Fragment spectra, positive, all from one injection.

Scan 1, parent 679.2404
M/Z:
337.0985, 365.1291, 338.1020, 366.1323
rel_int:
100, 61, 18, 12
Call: Formula candidates: C36H39O13+ (score 0.15, explains 100%); C29H43O18+ (score 0.10, explains 100%). RT = 390 s

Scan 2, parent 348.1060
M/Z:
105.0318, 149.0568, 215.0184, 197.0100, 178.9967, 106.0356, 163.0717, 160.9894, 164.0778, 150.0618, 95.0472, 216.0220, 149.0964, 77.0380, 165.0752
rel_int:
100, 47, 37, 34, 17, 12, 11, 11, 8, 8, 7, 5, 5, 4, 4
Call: No confident match or formula. RT = 391 s

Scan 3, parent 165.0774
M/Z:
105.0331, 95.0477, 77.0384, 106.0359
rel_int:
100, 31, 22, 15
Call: Formula candidates: C7H9N4O+ (score 0.79, explains 71%). The first would be C7H8N4O as [M+H]+. RT = 400 s

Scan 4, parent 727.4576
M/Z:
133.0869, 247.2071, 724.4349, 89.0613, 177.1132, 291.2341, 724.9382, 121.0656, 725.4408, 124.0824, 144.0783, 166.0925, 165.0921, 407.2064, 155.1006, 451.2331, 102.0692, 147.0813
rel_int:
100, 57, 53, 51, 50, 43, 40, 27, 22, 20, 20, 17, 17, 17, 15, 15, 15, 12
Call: Small ions: 89.0613 C4H9O2+. Often a marker: 89.0613 (polyethylene glycol unit); isomers are possible. RT = 410 s

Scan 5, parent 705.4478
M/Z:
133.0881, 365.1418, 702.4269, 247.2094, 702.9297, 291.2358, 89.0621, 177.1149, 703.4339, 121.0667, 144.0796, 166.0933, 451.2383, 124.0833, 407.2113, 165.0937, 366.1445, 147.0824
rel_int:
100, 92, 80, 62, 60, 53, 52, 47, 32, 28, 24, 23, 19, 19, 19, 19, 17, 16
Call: No annotation. RT = 411 s

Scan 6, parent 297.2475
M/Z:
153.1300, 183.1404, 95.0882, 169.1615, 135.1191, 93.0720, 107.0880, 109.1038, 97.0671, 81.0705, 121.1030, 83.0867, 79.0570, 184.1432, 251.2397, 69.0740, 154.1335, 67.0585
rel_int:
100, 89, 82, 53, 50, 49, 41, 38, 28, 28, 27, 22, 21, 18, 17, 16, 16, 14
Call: Neutral losses: CH2O2 to 251.2397. Small ions: 121.1030 C9H13+, 83.0867 C6H11+, 81.0705 C6H9+. RT = 421 s

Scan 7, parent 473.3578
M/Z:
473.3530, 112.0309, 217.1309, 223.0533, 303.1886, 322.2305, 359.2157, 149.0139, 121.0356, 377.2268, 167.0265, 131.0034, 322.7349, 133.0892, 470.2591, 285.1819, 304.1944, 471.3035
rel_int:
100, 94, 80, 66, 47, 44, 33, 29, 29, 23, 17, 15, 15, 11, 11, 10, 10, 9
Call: Unknown. RT = 421 s

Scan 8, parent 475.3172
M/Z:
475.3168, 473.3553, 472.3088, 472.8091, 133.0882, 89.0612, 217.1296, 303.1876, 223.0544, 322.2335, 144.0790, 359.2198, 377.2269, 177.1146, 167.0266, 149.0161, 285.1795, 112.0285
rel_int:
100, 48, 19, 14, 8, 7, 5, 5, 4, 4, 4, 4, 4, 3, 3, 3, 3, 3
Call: Tentative composition C27H43N2O5+. The call may need more than this one scan. RT = 428 s

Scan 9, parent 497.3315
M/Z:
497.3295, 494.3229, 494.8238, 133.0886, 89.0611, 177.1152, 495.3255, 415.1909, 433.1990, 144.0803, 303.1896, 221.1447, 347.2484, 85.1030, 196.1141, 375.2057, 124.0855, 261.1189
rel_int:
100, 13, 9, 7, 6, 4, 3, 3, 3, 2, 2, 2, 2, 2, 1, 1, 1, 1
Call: Small ions: 89.0611 C4H9O2+, 85.1030 C6H13+. Often a marker: 89.0611 (polyethylene glycol unit); isomers are possible. RT = 429 s

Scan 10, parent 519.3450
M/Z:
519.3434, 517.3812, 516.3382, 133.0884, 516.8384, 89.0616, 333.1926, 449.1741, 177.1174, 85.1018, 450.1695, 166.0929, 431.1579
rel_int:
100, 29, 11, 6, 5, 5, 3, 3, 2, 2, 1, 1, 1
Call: Small ions: 89.0616 C4H9O2+, 85.1018 C6H13+. Often a marker: 89.0616 (polyethylene glycol unit); isomers are possible. RT = 429 s

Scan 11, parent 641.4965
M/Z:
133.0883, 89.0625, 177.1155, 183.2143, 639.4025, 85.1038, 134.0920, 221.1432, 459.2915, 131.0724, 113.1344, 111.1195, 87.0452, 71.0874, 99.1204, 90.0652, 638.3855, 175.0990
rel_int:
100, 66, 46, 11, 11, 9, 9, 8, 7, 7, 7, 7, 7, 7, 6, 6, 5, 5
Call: Small ions: 113.1344 C8H17+, 87.0452 C4H7O2+, 71.0874 C5H11+. RT = 435 s

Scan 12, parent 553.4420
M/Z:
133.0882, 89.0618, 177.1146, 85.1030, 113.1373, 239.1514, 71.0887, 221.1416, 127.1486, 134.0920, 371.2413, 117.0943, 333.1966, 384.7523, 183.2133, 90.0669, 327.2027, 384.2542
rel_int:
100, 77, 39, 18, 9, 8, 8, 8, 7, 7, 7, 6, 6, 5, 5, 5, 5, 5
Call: Tentative composition C28H61N2O8+. This ion alone may not settle the call. RT = 437 s.
Peak assignments: 85.1030 C6H13+ | 127.1486 C9H19+ | 327.2027 C14H31O8+ | 371.2413 C15H35N2O8+ loss of C13H26

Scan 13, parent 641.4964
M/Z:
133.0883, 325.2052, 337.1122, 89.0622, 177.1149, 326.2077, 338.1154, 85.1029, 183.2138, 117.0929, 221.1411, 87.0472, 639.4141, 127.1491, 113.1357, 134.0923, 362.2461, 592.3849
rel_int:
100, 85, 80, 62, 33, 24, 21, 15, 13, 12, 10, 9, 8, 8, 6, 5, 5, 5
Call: Small ions: 127.1491 C9H19+, 117.0929 C6H13O2+, 85.1029 C6H13+. RT = 438 s

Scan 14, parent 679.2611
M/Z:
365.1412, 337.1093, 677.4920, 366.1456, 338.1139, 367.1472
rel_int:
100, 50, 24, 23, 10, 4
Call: Formula candidates: C33H43O15+ (score 0.30, explains 85%). RT = 457 s

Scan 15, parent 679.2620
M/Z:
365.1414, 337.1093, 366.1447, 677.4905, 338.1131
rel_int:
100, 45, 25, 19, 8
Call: Formula candidates: C33H43O15+ (score 0.29, explains 86%). RT = 458 s

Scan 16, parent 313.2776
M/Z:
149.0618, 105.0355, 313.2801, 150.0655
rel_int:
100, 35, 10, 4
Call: Composition C19H37O3+; not identified further. A better scan would help confirm this. Some main peaks are unassigned, so the spectrum may be mixed. RT = 463 s

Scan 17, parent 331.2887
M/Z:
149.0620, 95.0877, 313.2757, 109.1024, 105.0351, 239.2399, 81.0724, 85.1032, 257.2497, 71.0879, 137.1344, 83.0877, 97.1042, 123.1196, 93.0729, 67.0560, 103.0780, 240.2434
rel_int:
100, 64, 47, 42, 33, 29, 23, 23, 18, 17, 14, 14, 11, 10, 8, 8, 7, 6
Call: Composition C19H39O4+; not identified further. A better scan would help confirm this. Some main peaks are unassigned, so the spectrum may be mixed. RT = 465 s

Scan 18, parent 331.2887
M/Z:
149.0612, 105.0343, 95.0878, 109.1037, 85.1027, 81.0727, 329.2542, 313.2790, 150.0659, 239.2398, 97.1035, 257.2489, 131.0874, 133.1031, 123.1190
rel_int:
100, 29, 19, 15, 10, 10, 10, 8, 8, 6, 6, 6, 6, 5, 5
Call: Composition C19H39O4+; not identified further. A better scan would help confirm this. Some main peaks are unassigned, so the spectrum may be mixed. RT = 469 s

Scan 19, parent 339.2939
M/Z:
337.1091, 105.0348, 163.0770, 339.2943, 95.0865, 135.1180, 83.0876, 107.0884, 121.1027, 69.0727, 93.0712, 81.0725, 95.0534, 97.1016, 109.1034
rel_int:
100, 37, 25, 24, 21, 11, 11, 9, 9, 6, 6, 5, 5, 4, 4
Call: Composition C21H39O3+; not identified further. A better scan would help confirm this. Some main peaks are unassigned, so the spectrum may be mixed. RT = 476 s

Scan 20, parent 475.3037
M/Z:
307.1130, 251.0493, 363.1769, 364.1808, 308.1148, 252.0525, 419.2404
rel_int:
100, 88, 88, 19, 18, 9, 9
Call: Tentative composition C28H44O4P+. A better scan would help confirm this. RT = 481 s

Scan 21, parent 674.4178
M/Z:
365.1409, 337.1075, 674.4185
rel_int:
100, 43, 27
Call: Formula candidates: C38H61NO7P+ (score 0.13, explains 100%). RT = 493 s

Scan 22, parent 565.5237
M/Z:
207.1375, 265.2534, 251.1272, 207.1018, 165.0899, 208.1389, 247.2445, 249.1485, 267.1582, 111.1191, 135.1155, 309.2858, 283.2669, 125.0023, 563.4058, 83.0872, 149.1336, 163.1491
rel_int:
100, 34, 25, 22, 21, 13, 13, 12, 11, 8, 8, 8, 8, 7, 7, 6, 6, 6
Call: Composition C36H69O4+; not identified further. Class: Fatty Acyls. A better scan would help confirm this. RT = 507 s.
Peak assignments: 83.0872 C6H11+ | 135.1155 C10H15+ | 149.1336 C11H17+ | 163.1491 C12H19+ | 165.0899 C10H13O2+ | 207.1375 C13H19O2+ | 247.2445 C18H31+ | 265.2534 C18H33O+

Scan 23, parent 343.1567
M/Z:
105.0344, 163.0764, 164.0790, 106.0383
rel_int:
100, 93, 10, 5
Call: [M+H]+ of C20H22O5; best candidate, uncertain: Di(propylene glycol) dibenzoate, CC(COCC(C)OC(=O)c1ccccc1)OC(=O)c1ccccc1. Class: Benzene and substituted derivatives. RT = 510 s.
Peak assignments: 105.0344 C7H5O+ | 163.0764 C10H11O2+ loss of C10H12O3
Candidates for C20H22O5 [M+H]+, with the chance of each: 61% Di(propylene glycol) dibenzoate, CC(COCC(C)OC(=O)c1ccccc1)OC(=O)c1ccccc1 | 11% 2-(2-benzoyloxypropoxy)propyl benzoate, CC(COC(=O)c1ccccc1)OCC(C)OC(=O)c1ccccc1 | 10% 3-(3-benzoyloxypropoxy)propyl benzoate, O=C(OCCCOCCCOC(=O)c1ccccc1)c1ccccc1 | 9% 2-(1-benzoyloxypropan-2-yloxy)propyl benzoate, CC(COC(=O)c1ccccc1)OC(C)COC(=O)c1ccccc1 | 9% none of these

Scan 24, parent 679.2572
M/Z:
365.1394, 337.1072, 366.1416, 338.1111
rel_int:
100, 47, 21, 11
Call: Formula candidates: C33H43O15+ (score 0.25, explains 96%); C40H39O10+ (score 0.09, explains 96%). RT = 512 s

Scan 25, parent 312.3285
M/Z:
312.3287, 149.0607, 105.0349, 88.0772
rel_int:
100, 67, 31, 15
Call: Composition C20H42NO+; not identified further. A better scan would help confirm this. RT = 526 s

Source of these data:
Organism or sample type: Homo sapiens
Mass spectrometer: maXis
Preparation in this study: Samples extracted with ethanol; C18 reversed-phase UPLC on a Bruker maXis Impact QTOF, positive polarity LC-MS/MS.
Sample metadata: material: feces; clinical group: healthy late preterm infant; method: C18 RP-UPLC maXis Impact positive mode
